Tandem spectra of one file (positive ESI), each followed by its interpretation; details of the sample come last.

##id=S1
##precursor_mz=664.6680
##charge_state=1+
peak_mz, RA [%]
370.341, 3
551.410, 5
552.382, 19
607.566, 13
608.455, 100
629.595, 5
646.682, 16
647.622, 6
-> Likely inorganic or metal-containing ion. This scan alone may not settle the call. Elutes at 3850 s.

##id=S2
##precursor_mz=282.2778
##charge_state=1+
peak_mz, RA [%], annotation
95.085, 8, C7H11+
97.101, 13, C7H13+
100.075, 6, C5H10NO+
109.101, 6, C8H13+
111.117, 10, C8H15+
114.091, 10, C6H12NO+
121.101, 7, C9H13+
125.096, 5, C8H13O+
128.107, 8, C7H14NO+
135.117, 11, C10H15+
142.123, 6, C8H16NO+
149.132, 10, C11H17+
156.138, 5, C9H18NO+
163.148, 7, 
177.164, 5, 
247.242, 35, C18H31+
265.253, 32, C18H33O+
282.279, 100, C18H36NO+ precursor
-> Tentatively the lipid FA 18:1 amide (C18H35NO, [M+H]+). Elutes at 3792 s.

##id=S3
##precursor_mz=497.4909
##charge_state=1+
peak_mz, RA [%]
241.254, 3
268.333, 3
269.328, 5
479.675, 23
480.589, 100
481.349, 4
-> Best ion formula, uncertain: C32H65O3+. This scan alone may not settle the call. Elutes at 3828 s.

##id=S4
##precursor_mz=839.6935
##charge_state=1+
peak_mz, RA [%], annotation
146.982, 30, C2H5NaO4P+
184.073, 8, 
634.650, 7, C42H84NO2+
635.656, 2, 
656.631, 100, 
657.635, 27, 
780.623, 66, C44H88NNaO6P+
781.629, 19, 
839.698, 7, C47H97N2NaO6P+ precursor
-> Ion C47H97N2NaO6P+, likely [M+Na]+ of C47H97N2O6P; structure open. Likely class: Sphingolipids. Elutes at 3849 s.

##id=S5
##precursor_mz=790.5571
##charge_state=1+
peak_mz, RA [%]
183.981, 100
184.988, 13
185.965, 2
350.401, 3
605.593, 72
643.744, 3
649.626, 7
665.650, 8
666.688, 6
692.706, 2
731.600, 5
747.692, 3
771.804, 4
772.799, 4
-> The ion is C42H81NO10P+. This scan alone may not settle the call. Elutes at 3793 s.

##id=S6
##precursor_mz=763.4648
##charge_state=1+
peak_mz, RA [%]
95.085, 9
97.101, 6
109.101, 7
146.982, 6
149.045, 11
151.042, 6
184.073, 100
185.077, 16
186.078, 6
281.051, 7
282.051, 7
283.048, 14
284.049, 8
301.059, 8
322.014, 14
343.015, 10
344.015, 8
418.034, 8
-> By mass alone: 109.101 C8H13+, 97.101 C7H13+, 95.085 C7H11+. Elutes at 3806 s.

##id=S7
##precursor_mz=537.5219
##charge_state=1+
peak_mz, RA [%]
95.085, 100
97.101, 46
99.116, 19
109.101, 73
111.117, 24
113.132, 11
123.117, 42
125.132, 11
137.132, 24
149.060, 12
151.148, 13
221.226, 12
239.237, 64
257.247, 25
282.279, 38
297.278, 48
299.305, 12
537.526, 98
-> Tentative formulas, best first: C35H69O3+ (score 0.79, explains 88%). If right, neutral C35H68O3, [M+H]+. If C35H69O3+: assigned ions: 297.278 C19H37O2+, 257.247 C16H33O2+, 239.237 C16H31O+, 221.226 C16H29+, 151.148 C11H19+, 137.132 C10H17+, 125.132 C9H17+, 123.117 C9H15+, 113.132 C8H17+, 111.117 C8H15+, 109.101 C8H13+, 99.116 C7H15+, 97.101 C7H13+, 95.085 C7H11+. Elutes at 3800 s.

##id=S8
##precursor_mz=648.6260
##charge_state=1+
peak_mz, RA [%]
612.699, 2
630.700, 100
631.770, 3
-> The ion is C42H82NO3+. This scan alone may not settle the call. Some main peaks are unassigned, so the spectrum may be mixed. Elutes at 3829 s.

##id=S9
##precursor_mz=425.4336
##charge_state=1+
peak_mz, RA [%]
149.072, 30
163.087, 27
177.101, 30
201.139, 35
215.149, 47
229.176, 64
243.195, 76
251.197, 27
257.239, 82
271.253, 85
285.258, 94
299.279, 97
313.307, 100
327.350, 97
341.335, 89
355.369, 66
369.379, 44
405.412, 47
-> Best ion formula, uncertain: C28H57O2+. Some main peaks are unassigned, so the spectrum may be mixed. Elutes at 3828 s.

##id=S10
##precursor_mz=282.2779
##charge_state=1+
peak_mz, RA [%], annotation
95.085, 8, C7H11+
97.101, 13, C7H13+
100.076, 6, C5H10NO+
109.101, 8, C8H13+
111.080, 5, C7H11O+
111.117, 10, C8H15+
114.091, 10, C6H12NO+
121.101, 7, C9H13+
128.107, 9, C7H14NO+
135.117, 11, C10H15+
142.123, 7, C8H16NO+
149.133, 10, C11H17+
156.138, 5, C9H18NO+
163.148, 7, 
177.164, 5, 
247.242, 36, C18H31+
265.253, 32, C18H33O+
282.279, 100, C18H36NO+ precursor
-> Tentatively the lipid FA 18:1 amide (C18H35NO, [M+H]+). Elutes at 3853 s.

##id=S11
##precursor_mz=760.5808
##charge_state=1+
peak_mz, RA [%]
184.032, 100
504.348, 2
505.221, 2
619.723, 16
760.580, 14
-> Best ion formula, uncertain: C42H83NO8P+. This scan alone may not settle the call. Elutes at 3853 s.

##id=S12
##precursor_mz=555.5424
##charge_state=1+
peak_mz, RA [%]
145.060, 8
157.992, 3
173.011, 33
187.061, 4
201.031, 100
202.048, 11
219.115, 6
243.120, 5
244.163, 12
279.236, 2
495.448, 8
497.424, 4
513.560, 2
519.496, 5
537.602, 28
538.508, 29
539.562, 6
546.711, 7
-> Best ion formula, uncertain: C34H71N2O3+. This scan alone may not settle the call. Elutes at 3834 s.

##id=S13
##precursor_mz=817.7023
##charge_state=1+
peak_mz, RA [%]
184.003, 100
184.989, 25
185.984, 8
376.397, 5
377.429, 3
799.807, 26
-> Best ion formula, uncertain: C47H96N2O6P+. What was isolated is the M+2 isotope of that ion. Elutes at 3802 s.

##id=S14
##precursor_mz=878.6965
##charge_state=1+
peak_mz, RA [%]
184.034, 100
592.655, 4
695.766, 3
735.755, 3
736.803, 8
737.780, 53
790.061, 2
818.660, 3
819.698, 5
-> Best ion formula, uncertain: C52H97NO7P+. This ion alone may not settle the call. Some main peaks are unassigned, so the spectrum may be mixed. Elutes at 3829 s.

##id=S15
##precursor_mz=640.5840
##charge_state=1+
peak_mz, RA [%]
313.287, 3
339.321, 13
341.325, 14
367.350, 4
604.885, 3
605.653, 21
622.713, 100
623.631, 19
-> Best ion formula, uncertain: C39H78NO5+. This scan alone may not settle the call. Some main peaks are unassigned, so the spectrum may be mixed. Elutes at 3806 s.

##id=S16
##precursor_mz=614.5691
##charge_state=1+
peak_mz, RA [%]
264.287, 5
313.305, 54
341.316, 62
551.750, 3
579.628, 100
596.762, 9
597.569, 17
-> Best ion formula, uncertain: C37H76NO5+. This scan alone may not settle the call. Some main peaks are unassigned, so the spectrum may be mixed. Elutes at 3797 s.

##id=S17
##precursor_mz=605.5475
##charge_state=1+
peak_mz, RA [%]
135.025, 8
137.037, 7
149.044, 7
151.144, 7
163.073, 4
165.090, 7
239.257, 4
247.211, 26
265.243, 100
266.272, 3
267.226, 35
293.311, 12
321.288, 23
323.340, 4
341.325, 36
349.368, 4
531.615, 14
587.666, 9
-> The ion is C39H73O4+. This scan alone may not settle the call. Elutes at 3811 s.

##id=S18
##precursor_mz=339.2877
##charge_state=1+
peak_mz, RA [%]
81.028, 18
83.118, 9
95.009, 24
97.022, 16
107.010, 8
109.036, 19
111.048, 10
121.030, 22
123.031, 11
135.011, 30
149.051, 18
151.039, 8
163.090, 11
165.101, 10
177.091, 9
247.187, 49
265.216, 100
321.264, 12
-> Best ion formula, uncertain: C21H39O3+. Some main peaks are unassigned, so the spectrum may be mixed. Elutes at 3817 s.

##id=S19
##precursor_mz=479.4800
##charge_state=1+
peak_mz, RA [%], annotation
95.085, 12, C7H11+
97.101, 11, C7H13+
109.101, 10, C8H13+
111.117, 7, C8H15+
123.117, 7, C9H15+
125.096, 3, C8H13O+
125.133, 3, C9H17+
135.117, 3, C10H15+
137.133, 4, C10H17+
139.112, 4, C9H15O+
149.133, 4, C11H17+
153.128, 3, C10H17O+
163.148, 3, C12H19+
167.143, 3, C11H19O+
405.409, 3, C28H53O+
425.435, 53, C28H57O2+
426.439, 12, 
479.482, 100, C32H63O2+ precursor
-> Best ion formula, uncertain: C32H63O2+. Elutes at 3824 s.

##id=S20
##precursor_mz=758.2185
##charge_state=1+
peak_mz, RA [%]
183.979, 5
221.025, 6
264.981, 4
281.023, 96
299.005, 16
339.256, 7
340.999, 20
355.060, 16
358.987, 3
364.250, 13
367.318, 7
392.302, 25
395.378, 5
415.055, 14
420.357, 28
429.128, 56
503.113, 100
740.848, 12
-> Likely siloxane background ion. This scan alone may not settle the call. Elutes at 3824 s.

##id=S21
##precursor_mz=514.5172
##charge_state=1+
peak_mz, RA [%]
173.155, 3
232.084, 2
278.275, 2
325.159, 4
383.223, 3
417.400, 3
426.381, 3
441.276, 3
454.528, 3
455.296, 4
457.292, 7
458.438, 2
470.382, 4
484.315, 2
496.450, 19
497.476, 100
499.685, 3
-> Best ion formula, uncertain: C32H68NO3+. This scan alone may not settle the call. Elutes at 3828 s.

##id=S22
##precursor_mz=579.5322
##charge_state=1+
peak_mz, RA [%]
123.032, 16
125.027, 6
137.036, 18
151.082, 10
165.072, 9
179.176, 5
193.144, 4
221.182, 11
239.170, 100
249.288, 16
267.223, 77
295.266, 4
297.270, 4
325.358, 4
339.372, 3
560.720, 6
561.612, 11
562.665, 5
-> The ion is C37H71O4+. This scan alone may not settle the call. Elutes at 3798 s.

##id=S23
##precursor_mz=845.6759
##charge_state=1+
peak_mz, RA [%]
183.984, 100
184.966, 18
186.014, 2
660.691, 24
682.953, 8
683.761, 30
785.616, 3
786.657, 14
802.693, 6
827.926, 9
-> Best ion formula, uncertain: C48H95NO8P+. What was isolated is the M+1 isotope of that ion. Elutes at 3863 s.

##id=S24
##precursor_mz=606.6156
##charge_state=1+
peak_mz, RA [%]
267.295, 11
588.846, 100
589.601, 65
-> Best ion formula, uncertain: C40H80NO2+. Some main peaks are unassigned, so the spectrum may be mixed. Elutes at 3845 s.

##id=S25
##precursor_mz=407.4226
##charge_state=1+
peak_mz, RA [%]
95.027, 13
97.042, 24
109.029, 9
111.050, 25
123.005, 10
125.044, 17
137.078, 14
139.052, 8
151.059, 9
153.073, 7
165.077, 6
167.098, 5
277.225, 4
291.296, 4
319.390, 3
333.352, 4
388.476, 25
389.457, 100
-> The ion is C28H55O+. This scan alone may not settle the call. Some main peaks are unassigned, so the spectrum may be mixed. Elutes at 3833 s.

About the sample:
Sample origin: Homo sapiens
Mass spectrometer: LTQ Orbitrap Velos
Study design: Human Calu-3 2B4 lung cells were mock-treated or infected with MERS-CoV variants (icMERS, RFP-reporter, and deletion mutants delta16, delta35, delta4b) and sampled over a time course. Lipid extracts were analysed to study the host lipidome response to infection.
Sample: treatment: MERS-CoV delta35 mutant infection; material: Calu-3 2B4 cells; method: lipidomics, positive mode; time: 7 hours
Title: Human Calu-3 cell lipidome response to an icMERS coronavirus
